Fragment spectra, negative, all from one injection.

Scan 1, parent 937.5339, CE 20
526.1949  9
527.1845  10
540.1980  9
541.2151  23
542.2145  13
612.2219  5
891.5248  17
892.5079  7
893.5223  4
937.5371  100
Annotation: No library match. No confident formula. Mass differences fit CH3NO to 892.5079, CH2O2 to 891.5248. Eluted at 322 s.

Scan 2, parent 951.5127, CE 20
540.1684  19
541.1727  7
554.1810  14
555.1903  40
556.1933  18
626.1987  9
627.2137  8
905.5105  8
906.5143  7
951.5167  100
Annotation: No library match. No confident formula. Mass differences fit CH2O2 to 905.5105. Eluted at 271 s.

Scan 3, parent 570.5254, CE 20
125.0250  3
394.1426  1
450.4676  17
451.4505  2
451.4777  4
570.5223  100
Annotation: Tentatively N-[2-(4-hydroxyphenyl)ethyl]triacontanamide, CCCCCCCCCCCCCCCCCCCCCCCCCCCCCC(=O)NCCc1ccc(O)cc1 or a related isomer (C38H69NO2, [M-H]-). Likely class: Phenols. Eluted at 330 s.
Peak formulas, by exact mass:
570.5223 precursor
451.4505 C30H59O2-
450.4676 C30H60NO-
Ranked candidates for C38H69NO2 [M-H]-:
N-[2-(4-hydroxyphenyl)ethyl]triacontanamide, CCCCCCCCCCCCCCCCCCCCCCCCCCCCCC(=O)NCCc1ccc(O)cc1 (0.57)
something else (0.43)

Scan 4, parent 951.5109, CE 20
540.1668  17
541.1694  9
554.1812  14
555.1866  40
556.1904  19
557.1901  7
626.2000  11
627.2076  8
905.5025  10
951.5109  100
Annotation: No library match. No confident formula. Mass differences fit CH2O2 to 905.5025. Eluted at 270 s.

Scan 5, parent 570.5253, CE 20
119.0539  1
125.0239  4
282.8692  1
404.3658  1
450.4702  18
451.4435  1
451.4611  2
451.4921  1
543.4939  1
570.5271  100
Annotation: Tentatively N-[2-(4-hydroxyphenyl)ethyl]triacontanamide, CCCCCCCCCCCCCCCCCCCCCCCCCCCCCC(=O)NCCc1ccc(O)cc1 or a related isomer (C38H69NO2, [M-H]-). Likely class: Phenols. A better scan would help confirm this. Eluted at 329 s.
Peak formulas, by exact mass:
570.5271 precursor
451.4921 C31H63O-
450.4702 C30H60NO-
Ranked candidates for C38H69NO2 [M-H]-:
N-[2-(4-hydroxyphenyl)ethyl]triacontanamide, CCCCCCCCCCCCCCCCCCCCCCCCCCCCCC(=O)NCCc1ccc(O)cc1 (0.53)
something else (0.47)

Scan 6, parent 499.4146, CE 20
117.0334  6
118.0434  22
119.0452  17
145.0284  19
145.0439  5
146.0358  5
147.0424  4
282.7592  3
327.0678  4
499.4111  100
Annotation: Tentatively tetracosyl 3-(4-hydroxyphenyl)prop-2-enoate, CCCCCCCCCCCCCCCCCCCCCCCCOC(=O)C=Cc1ccc(O)cc1 or a related isomer (C33H56O3, [M-H]-). Likely class: Cinnamic acids and derivatives. A better scan would help confirm this. Eluted at 323 s.
Peak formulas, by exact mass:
499.4111 precursor
145.0284 C9H5O2-
117.0334 C8H5O-
Ranked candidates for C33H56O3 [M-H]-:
tetracosyl 3-(4-hydroxyphenyl)prop-2-enoate, CCCCCCCCCCCCCCCCCCCCCCCCOC(=O)C=Cc1ccc(O)cc1 (0.69)
something else (0.31)

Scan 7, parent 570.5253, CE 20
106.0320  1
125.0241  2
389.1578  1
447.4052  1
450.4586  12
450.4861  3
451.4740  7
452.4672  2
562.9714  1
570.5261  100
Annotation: Ion formula C38H68NO2-; adduct and structure open. A better scan would help confirm this. Eluted at 328 s.

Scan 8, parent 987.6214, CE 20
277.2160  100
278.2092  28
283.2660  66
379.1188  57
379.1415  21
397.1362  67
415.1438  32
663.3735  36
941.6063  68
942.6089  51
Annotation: Tentatively the lipid PI 42:4 (C51H91O13P, [M+HCOO]-). Eluted at 252 s.
Peak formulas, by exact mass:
941.6063 C51H90O13P- (loss of CH2O2)
283.2660 C18H35O2-
277.2160 C18H29O2-

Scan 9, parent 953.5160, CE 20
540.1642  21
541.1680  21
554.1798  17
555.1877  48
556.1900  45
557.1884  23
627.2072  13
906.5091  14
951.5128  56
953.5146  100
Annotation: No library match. No confident formula. Eluted at 269 s.

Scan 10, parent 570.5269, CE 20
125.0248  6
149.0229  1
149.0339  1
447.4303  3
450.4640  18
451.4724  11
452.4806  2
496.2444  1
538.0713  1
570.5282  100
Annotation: Likely N-[2-(4-hydroxyphenyl)ethyl]triacontanamide, CCCCCCCCCCCCCCCCCCCCCCCCCCCCCC(=O)NCCc1ccc(O)cc1 or a close isomer (C38H69NO2, [M-H]-). Likely class: Phenols. A better scan would help confirm this. Eluted at 327 s.
Peak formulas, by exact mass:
570.5282 precursor
452.4806 C30H62NO-
450.4640 C30H60NO-
Ranked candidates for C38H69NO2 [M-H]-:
N-[2-(4-hydroxyphenyl)ethyl]triacontanamide, CCCCCCCCCCCCCCCCCCCCCCCCCCCCCC(=O)NCCc1ccc(O)cc1 (0.71)
something else (0.29)

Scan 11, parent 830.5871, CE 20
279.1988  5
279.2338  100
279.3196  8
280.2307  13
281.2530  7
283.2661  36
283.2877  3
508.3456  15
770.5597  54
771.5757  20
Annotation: Tentatively the lipid PC 36:2 (C44H84NO8P, [M+HCOO]-). A better scan would help confirm this. Eluted at 281 s.
Peak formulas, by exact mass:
283.2661 C18H35O2-
280.2307 C17H30NO2-
279.2338 C18H31O2-

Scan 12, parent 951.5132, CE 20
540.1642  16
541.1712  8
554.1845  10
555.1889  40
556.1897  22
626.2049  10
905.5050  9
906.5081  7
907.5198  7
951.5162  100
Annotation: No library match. No confident formula. Mass differences fit CO2 to 907.5198, CH2O2 to 905.5050. Eluted at 272 s.

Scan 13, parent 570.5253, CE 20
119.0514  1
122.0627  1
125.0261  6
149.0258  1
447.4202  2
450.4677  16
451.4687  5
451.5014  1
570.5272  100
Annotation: Tentatively N-[2-(4-hydroxyphenyl)ethyl]triacontanamide, CCCCCCCCCCCCCCCCCCCCCCCCCCCCCC(=O)NCCc1ccc(O)cc1 or a related isomer (C38H69NO2, [M-H]-). Likely class: Phenols. Eluted at 327 s.
Peak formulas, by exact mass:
570.5272 precursor
450.4677 C30H60NO-
447.4202 C30H55O2-
122.0627 C7H8NO-
119.0514 C8H7O-
Ranked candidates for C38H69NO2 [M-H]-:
N-[2-(4-hydroxyphenyl)ethyl]triacontanamide, CCCCCCCCCCCCCCCCCCCCCCCCCCCCCC(=O)NCCc1ccc(O)cc1 (0.55)
something else (0.45)

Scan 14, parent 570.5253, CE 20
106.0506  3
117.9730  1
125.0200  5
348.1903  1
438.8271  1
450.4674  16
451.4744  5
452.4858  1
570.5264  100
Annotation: Tentatively N-[2-(4-hydroxyphenyl)ethyl]triacontanamide, CCCCCCCCCCCCCCCCCCCCCCCCCCCCCC(=O)NCCc1ccc(O)cc1 or a related isomer (C38H69NO2, [M-H]-). Eluted at 327 s.
Peak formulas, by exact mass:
570.5264 precursor
452.4858 C30H62NO-
450.4674 C30H60NO-
Ranked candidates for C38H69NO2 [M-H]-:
N-[2-(4-hydroxyphenyl)ethyl]triacontanamide, CCCCCCCCCCCCCCCCCCCCCCCCCCCCCC(=O)NCCc1ccc(O)cc1 (0.55)
something else (0.45)

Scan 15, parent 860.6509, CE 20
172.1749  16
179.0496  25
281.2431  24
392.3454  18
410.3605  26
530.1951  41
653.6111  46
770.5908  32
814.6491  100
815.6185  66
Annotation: Best ion formula, uncertain: C47H90NO12-. Eluted at 288 s.
Peak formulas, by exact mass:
815.6185 C46H87O11- (loss of CH3NO)
814.6491 C46H88NO10- (loss of CH2O2)
770.5908 C47H80NO7- (loss of H10O5)
653.6111 C41H81O5-
410.3605 C25H48NO3-
179.0496 C13H7O-

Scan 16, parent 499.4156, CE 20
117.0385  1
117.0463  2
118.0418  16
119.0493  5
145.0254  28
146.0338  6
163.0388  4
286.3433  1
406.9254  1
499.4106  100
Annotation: Ion formula C33H55O3-; adduct and structure open. A better scan would help confirm this. Eluted at 322 s.

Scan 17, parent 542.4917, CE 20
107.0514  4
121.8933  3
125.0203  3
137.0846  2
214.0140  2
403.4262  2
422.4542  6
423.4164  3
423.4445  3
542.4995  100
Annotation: Ion formula C36H64NO2-; adduct and structure open. A better scan would help confirm this. Eluted at 300 s.

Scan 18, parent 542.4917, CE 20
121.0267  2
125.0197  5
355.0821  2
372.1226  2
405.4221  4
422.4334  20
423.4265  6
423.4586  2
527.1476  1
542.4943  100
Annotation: Tentatively N-[2-(4-hydroxyphenyl)ethyl]octacosanamide, CCCCCCCCCCCCCCCCCCCCCCCCCCCC(=O)NCCc1ccc(O)cc1 or a related isomer (C36H65NO2, [M-H]-). Likely class: Phenols. A better scan would help confirm this. Eluted at 300 s.
Peak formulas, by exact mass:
542.4943 precursor
423.4586 C29H59O-
422.4334 C28H56NO-
Ranked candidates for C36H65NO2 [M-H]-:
N-[2-(4-hydroxyphenyl)ethyl]octacosanamide, CCCCCCCCCCCCCCCCCCCCCCCCCCCC(=O)NCCc1ccc(O)cc1 (0.67)
something else (0.33)

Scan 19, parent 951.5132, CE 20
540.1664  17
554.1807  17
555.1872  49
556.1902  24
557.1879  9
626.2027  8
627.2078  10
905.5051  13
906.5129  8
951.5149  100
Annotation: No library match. No confident formula. Mass differences fit CH2O2 to 905.5051. Eluted at 272 s.

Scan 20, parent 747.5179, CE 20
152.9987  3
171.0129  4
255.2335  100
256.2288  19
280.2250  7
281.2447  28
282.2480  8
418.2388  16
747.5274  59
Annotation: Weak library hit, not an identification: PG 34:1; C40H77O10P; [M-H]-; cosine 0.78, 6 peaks. No confident formula. Eluted at 245 s.

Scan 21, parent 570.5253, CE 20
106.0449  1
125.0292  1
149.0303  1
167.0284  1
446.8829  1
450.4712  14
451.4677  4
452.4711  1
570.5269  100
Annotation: Likely N-[2-(4-hydroxyphenyl)ethyl]triacontanamide, CCCCCCCCCCCCCCCCCCCCCCCCCCCCCC(=O)NCCc1ccc(O)cc1 or a close isomer (C38H69NO2, [M-H]-). Likely class: Phenols. A better scan would help confirm this. Eluted at 329 s.
Peak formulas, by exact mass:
570.5269 precursor
450.4712 C30H60NO-
Ranked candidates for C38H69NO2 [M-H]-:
N-[2-(4-hydroxyphenyl)ethyl]triacontanamide, CCCCCCCCCCCCCCCCCCCCCCCCCCCCCC(=O)NCCc1ccc(O)cc1 (0.71)
something else (0.29)

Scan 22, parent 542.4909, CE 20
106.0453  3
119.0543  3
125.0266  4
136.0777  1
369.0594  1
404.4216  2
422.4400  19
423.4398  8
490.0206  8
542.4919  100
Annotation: Ion formula C36H64NO2-; adduct and structure open. A better scan would help confirm this. Eluted at 299 s.

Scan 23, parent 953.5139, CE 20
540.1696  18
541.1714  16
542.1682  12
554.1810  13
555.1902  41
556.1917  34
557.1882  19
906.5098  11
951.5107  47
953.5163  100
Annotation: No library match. No confident formula. Eluted at 271 s.

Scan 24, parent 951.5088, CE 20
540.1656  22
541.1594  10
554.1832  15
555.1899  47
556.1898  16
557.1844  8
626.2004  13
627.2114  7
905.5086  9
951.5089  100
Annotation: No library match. No confident formula. Mass differences fit CH2O2 to 905.5086. Eluted at 283 s.

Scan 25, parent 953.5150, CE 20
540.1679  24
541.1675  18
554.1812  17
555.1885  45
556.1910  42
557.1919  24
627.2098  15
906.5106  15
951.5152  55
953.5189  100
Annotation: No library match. No confident formula. Eluted at 268 s.

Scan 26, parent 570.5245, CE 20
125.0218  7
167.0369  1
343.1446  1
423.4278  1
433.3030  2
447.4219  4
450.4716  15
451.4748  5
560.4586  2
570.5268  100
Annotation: Tentatively N-[2-(4-hydroxyphenyl)ethyl]triacontanamide, CCCCCCCCCCCCCCCCCCCCCCCCCCCCCC(=O)NCCc1ccc(O)cc1 or a related isomer (C38H69NO2, [M-H]-). Likely class: Phenols. Eluted at 326 s.
Peak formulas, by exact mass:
570.5268 precursor
450.4716 C30H60NO-
447.4219 C30H55O2-
Ranked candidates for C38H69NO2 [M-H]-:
N-[2-(4-hydroxyphenyl)ethyl]triacontanamide, CCCCCCCCCCCCCCCCCCCCCCCCCCCCCC(=O)NCCc1ccc(O)cc1 (0.54)
something else (0.46)

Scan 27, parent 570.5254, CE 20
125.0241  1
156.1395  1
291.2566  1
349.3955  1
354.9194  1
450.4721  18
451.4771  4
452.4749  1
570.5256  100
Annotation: Tentatively N-[2-(4-hydroxyphenyl)ethyl]triacontanamide, CCCCCCCCCCCCCCCCCCCCCCCCCCCCCC(=O)NCCc1ccc(O)cc1 or a related isomer (C38H69NO2, [M-H]-). Likely class: Phenols. Eluted at 330 s.
Peak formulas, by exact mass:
570.5256 precursor
450.4721 C30H60NO-
Ranked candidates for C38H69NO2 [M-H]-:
N-[2-(4-hydroxyphenyl)ethyl]triacontanamide, CCCCCCCCCCCCCCCCCCCCCCCCCCCCCC(=O)NCCc1ccc(O)cc1 (0.56)
something else (0.44)

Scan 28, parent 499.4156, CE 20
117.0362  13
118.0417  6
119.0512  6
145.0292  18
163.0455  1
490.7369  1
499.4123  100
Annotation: Likely tetracosyl 3-(4-hydroxyphenyl)prop-2-enoate, CCCCCCCCCCCCCCCCCCCCCCCCOC(=O)C=Cc1ccc(O)cc1 or a close isomer (C33H56O3, [M-H]-). Likely class: Cinnamic acids and derivatives. Eluted at 322 s.
Peak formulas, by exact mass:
499.4123 precursor
145.0292 C9H5O2-
119.0512 C8H7O-
117.0362 C8H5O-
Ranked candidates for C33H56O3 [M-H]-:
tetracosyl 3-(4-hydroxyphenyl)prop-2-enoate, CCCCCCCCCCCCCCCCCCCCCCCCOC(=O)C=Cc1ccc(O)cc1 (0.74)
something else (0.26)

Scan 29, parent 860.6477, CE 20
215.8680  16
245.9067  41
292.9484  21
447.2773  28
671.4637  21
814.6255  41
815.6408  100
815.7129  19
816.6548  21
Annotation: Best ion formula, uncertain: C47H90NO12-. Much of the strong signal is not assigned to this ion. Eluted at 288 s.

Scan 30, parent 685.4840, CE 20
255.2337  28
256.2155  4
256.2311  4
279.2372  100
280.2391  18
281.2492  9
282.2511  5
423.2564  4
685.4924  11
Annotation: C38H70O8P-; most likely C38H71O8P as [M-H]-. No structure assigned. Much of the strong signal is not assigned to this ion. Eluted at 246 s.

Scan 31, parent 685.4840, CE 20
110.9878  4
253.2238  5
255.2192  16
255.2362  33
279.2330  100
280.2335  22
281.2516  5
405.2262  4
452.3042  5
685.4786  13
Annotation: C38H70O8P-; most likely C38H71O8P as [M-H]-. No structure assigned. Likely class: Glycerophospholipids. A better scan would help confirm this. Eluted at 246 s.
Peak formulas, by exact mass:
685.4786 precursor
281.2516 C18H33O2-
279.2330 C18H31O2-

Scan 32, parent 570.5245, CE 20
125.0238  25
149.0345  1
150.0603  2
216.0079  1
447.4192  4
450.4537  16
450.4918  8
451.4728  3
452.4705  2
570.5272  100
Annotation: Ion formula C38H68NO2-; adduct and structure open. A better scan would help confirm this. Eluted at 326 s.

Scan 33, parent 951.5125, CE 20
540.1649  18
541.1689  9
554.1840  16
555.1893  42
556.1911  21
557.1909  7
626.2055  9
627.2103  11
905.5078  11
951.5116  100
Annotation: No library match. No confident formula. Mass differences fit CH2O2 to 905.5078. Eluted at 265 s.

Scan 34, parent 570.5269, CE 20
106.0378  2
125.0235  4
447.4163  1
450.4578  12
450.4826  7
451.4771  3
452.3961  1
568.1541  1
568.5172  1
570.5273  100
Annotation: Ion formula C38H68NO2-; adduct and structure open. A better scan would help confirm this. Eluted at 327 s.

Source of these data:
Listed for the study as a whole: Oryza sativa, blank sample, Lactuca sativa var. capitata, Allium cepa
Mass spectrometer: Waters Xevo G2 Q-Tof
Run details: tissue: leaf, stem; growth med: soil (promix and vermiculite); organism: Allium cepa; cultivar: Aichiwase white
Dataset: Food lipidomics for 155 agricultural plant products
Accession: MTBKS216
